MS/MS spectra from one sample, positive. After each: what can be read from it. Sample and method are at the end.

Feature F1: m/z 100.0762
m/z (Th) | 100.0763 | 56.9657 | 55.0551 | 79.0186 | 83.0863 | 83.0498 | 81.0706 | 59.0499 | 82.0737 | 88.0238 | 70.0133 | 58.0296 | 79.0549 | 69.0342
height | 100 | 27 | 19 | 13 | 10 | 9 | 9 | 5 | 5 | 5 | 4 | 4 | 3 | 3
Ion formula probably C5H10NO+. The spectrum may be mixed. Retention 10 s. CE 30.

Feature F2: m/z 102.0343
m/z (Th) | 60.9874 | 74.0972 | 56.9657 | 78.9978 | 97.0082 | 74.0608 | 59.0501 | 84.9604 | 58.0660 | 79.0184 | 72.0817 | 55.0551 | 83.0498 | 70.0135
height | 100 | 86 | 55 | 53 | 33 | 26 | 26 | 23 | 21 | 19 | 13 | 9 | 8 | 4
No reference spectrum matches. No formula scored well. The spectrum may be mixed. Retention 10 s. CE 30.

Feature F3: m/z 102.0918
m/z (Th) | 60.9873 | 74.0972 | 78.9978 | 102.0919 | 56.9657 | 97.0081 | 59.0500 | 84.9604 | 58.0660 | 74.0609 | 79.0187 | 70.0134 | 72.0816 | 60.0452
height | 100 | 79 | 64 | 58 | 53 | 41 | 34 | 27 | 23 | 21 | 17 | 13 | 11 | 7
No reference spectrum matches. No formula scored well. Losses from the precursor: CO to 74.0972. Low-mass fragments fit 74.0972 C4H12N+, 74.0609 C3H8NO+, 72.0816 C4H10N+, 60.0452 C2H6NO+, 59.0500 C3H7O+, 58.0660 C3H8N+. The spectrum may be mixed. Retention 17 s. CE 30.

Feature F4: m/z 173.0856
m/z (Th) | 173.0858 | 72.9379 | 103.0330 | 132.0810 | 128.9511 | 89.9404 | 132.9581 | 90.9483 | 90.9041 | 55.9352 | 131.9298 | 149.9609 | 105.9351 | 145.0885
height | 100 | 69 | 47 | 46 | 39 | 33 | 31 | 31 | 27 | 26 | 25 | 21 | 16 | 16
Ion formula probably C6H13N4S+. This spectrum alone may not be enough to confirm it. Some main peaks are unassigned, so the spectrum may be mixed. The spectrum may be mixed. Retention 17 s. CE 30.

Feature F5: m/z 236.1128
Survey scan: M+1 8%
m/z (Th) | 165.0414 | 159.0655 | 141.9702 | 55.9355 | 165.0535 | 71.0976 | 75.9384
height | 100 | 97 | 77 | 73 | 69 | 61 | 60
Ion formula probably C9H18NO6+. Retention 17 s. CE 30.

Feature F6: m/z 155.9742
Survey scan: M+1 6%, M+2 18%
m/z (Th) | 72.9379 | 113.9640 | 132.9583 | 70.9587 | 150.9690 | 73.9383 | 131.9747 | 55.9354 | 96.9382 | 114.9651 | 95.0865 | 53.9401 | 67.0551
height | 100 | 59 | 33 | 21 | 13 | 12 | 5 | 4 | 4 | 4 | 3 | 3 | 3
Reads as inorganic or metal-containing ion. Retention 25 s. CE 30.

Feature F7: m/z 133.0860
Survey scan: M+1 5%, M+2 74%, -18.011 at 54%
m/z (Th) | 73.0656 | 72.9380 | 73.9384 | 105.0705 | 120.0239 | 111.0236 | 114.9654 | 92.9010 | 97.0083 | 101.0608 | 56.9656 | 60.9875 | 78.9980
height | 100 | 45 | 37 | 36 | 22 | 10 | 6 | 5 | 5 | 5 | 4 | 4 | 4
Ion C6H13O3+, likely [M+H]+ of C6H12O3; structure open. Some main peaks are unassigned, so the spectrum may be mixed. Retention 32 s. CE 30.

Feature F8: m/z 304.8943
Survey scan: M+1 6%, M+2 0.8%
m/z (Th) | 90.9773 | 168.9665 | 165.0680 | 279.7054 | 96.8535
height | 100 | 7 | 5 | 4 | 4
Reads as inorganic or metal-containing ion. Retention 45 s. CE 30.

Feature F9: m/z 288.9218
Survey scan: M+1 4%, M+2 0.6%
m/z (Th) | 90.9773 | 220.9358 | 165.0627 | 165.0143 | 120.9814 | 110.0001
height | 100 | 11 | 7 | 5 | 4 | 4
Reads as inorganic or metal-containing ion. Retention 45 s. CE 30.

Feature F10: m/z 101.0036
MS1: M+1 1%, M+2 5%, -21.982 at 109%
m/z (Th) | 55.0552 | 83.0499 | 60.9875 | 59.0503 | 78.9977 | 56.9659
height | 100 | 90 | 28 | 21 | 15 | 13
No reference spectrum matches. No formula scored well. Retention 46 s. CE 30.

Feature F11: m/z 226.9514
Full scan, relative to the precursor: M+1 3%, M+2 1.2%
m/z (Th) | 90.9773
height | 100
Probably not a sample metabolite as such: salt cluster ion, C3H3O6Na4+. This scan alone may not settle the call. Retention 46 s. CE 30.

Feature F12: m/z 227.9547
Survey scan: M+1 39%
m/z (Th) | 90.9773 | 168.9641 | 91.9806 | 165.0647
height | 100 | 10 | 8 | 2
Reads as inorganic or metal-containing ion. Retention 46 s. CE 30.

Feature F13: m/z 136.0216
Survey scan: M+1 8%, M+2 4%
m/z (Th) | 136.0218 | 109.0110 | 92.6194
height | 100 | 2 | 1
The ion is C7H6NS+. This scan alone may not settle the call. Retention 47 s. CE 30.
Peaks:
- 109.0110 = C6H5S+ loss of HCN
- 136.0218 = C7H6NS+ (precursor)

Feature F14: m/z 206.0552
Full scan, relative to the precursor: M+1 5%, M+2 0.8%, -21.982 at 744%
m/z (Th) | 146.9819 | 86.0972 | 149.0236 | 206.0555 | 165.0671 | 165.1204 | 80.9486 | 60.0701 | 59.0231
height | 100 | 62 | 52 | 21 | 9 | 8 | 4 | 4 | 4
[M+Na]+ of C5H14NO4P, probably Phosphocholine, C[N+](C)(C)CCOP(=O)([O-])O. Retention 49 s. CE 30.
Peaks:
- 86.0972 = C5H12N+ loss of H2NaO4P
- 146.9819 = C2H5NaO4P+ loss of C3H9N
- 206.0555 = C5H14NNaO4P+ (precursor)
Possible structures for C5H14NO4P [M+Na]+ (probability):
- Phosphocholine, C[N+](C)(C)CCOP(=O)([O-])O: 77%
- other: 23%

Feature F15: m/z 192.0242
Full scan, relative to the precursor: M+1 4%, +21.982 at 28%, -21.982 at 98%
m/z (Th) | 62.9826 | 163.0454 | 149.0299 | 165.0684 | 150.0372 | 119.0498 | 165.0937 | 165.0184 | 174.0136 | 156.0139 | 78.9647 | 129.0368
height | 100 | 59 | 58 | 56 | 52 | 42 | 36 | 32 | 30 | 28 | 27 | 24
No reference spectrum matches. No formula scored well. Losses from the precursor: H2O to 174.0136, C5H7NO3 to 62.9826. Retention 51 s. CE 30.

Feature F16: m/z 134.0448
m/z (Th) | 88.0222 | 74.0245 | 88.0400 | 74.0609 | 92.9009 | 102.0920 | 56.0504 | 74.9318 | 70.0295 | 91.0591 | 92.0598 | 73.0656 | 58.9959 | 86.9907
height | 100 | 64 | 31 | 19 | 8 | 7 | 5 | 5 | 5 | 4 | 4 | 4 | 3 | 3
[M+H]+ of C4H7NO4, probably Aspartic acid, NC(CC(=O)O)C(=O)O. Likely class: Carboxylic acids and derivatives. The spectrum may be mixed. Retention 52 s. CE 30.
Peaks:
- 56.0504 = C3H6N+ loss of CH2O4
- 70.0295 = C3H4NO+ loss of CH2O2 + H2O
- 74.0245 = C2H4NO2+ loss of C2H4O2
- 88.0400 = C3H6NO2+ loss of CH2O2
Possible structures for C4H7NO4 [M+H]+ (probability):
- Aspartic acid, NC(CC(=O)O)C(=O)O: 82%
- 4,4-dihydroxyazetidine-2-carboxylic acid, O=C(O)C1CC(O)(O)N1: 5%
- other: 13%

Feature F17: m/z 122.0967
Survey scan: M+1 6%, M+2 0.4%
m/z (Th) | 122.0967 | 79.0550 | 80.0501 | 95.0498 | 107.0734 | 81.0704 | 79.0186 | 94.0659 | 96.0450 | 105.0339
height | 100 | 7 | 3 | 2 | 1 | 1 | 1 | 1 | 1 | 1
Ion C8H12N+, likely [M+H]+ of C8H11N; structure open. Retention 53 s. CE 30.
Peaks:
- 79.0550 = C6H7+ loss of C2H5N
- 80.0501 = C5H6N+ loss of C3H6
- 81.0704 = C6H9+ loss of C2H3N
- 94.0659 = C6H8N+ loss of C2H4
- 107.0734 = C7H9N+•
- 122.0967 = C8H12N+ (precursor)

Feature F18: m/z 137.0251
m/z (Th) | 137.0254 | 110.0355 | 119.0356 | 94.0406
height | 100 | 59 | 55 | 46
Ion formula probably C7H6NS+. The selected precursor is its M+1 isotope peak. The spectrum may be mixed. Retention 53 s. CE 30.

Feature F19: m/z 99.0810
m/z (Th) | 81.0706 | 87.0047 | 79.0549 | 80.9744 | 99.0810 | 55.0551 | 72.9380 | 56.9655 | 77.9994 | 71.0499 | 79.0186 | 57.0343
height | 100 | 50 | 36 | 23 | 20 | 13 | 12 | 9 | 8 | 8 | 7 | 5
The ion is C6H11O+. The spectrum may be mixed. Retention 53 s. CE 30.

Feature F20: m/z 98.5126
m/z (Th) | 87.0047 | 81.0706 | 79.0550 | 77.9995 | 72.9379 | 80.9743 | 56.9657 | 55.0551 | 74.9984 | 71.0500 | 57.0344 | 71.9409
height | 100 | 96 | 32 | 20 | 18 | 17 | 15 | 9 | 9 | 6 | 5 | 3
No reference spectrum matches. No formula scored well. The spectrum may be mixed. Retention 55 s. CE 30.

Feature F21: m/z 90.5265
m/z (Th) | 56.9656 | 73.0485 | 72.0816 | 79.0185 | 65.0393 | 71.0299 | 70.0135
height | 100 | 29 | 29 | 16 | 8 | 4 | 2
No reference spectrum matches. No formula scored well. Retention 56 s. CE 30.

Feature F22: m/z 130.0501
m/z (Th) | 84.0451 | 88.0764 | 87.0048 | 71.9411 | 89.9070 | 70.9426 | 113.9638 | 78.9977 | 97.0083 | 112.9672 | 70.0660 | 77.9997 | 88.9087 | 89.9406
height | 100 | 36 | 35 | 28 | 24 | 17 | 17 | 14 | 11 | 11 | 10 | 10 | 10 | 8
The ion is C5H8NO3+. Some main peaks are unassigned, so the spectrum may be mixed. The spectrum may be mixed. Retention 58 s. CE 30.

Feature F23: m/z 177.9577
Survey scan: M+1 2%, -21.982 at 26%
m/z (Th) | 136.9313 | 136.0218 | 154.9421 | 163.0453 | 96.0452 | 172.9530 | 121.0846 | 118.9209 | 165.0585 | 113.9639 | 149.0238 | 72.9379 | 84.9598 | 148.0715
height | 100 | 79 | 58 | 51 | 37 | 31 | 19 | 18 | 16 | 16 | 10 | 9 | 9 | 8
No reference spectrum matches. No formula scored well. Retention 59 s. CE 30.

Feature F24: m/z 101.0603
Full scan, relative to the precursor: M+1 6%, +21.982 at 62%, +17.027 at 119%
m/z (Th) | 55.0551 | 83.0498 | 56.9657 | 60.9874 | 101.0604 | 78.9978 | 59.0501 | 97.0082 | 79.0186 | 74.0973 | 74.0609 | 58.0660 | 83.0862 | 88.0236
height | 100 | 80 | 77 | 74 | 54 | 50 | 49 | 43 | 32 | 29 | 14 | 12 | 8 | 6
Ion C5H9O2+, likely [M+H]+ of C5H8O2; structure open. Retention 61 s. CE 30.

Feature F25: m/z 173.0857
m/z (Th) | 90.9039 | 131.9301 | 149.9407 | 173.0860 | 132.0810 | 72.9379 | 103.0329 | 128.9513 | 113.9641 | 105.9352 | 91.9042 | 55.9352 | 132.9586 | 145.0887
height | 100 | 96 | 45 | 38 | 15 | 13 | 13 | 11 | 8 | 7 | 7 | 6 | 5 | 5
Ion formula probably C6H13N4S+. Some main peaks are unassigned, so the spectrum may be mixed. The spectrum may be mixed. Retention 61 s. CE 30.

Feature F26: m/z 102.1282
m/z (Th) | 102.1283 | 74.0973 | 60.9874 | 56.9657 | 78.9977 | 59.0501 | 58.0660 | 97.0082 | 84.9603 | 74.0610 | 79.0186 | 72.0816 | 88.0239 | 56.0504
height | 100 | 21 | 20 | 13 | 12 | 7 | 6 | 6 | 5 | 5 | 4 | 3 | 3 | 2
Ion formula probably C6H16N+. This scan alone may not settle the call. The spectrum may be mixed. Retention 66 s. CE 30.

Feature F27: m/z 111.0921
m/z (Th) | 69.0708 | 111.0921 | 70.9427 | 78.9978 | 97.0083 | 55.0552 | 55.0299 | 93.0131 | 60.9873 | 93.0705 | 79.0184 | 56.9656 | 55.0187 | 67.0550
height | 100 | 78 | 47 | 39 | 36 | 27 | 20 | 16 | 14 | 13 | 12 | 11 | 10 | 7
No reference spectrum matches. No formula scored well. Low-mass fragments fit 69.0708 C5H9+, 67.0550 C5H7+, 55.0552 C4H7+, 55.0299 C2H3N2+. The spectrum may be mixed. Retention 71 s. CE 30.

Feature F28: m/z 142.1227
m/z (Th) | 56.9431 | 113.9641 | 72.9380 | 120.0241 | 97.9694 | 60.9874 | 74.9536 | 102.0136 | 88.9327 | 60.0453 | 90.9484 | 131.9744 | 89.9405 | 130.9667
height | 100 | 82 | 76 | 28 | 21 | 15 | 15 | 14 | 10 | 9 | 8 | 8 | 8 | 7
Reads as inorganic or metal-containing ion. The spectrum may be mixed. Retention 71 s. CE 30.

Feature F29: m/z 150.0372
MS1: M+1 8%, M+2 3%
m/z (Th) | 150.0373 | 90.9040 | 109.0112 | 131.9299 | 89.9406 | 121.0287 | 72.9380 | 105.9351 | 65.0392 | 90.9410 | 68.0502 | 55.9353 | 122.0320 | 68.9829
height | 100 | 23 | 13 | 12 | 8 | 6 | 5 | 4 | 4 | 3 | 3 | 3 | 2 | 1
The ion is C8H8NS+. Retention 72 s. CE 30.

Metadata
Sample origin: Homo sapiens
Acquired on: Thermo Q Exactive Orbitrap
Sample: time: 24 h; material: cultured cells; strain: 5637 bladder cancer cell line; method: positive mode, reversed phase; sample source: 5637 cells; chromatography: Reversed phase; Acquity UPLC HSS T3 (150 x 2.1mm,1.8um)
Data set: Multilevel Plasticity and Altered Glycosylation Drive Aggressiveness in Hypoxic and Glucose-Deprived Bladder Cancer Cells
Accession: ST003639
